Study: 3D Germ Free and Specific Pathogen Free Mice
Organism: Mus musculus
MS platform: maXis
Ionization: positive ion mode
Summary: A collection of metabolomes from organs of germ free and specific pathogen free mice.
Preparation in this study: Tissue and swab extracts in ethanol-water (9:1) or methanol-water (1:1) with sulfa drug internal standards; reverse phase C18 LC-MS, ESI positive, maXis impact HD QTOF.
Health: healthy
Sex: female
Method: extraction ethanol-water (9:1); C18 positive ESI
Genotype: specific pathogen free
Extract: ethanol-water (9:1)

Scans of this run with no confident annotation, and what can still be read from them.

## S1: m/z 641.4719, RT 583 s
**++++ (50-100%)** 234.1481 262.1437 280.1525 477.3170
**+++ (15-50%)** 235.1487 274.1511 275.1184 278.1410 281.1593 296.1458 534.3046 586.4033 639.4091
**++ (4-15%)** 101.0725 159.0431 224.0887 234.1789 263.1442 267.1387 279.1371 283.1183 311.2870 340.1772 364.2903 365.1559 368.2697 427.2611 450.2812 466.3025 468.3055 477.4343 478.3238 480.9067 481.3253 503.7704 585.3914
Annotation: Ranked ion formulas (unconfirmed): C35H65N2O8+ (80% of fragment height). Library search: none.

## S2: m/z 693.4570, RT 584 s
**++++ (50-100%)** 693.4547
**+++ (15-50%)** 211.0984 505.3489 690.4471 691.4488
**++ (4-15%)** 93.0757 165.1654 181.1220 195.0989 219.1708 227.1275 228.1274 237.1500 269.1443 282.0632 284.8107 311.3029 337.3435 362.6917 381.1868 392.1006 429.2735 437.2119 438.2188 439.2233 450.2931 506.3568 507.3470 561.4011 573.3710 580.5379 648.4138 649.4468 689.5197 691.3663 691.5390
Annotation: No confident formula. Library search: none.

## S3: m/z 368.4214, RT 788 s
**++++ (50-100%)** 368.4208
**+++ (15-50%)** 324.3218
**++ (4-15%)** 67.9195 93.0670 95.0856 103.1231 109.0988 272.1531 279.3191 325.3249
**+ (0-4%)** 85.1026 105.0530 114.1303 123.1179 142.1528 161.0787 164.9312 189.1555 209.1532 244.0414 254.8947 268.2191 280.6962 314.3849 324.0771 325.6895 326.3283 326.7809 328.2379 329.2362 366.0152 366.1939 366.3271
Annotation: Small ions: 103.1231 C5H15N2+, 95.0856 C7H11+. No confident formula. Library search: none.
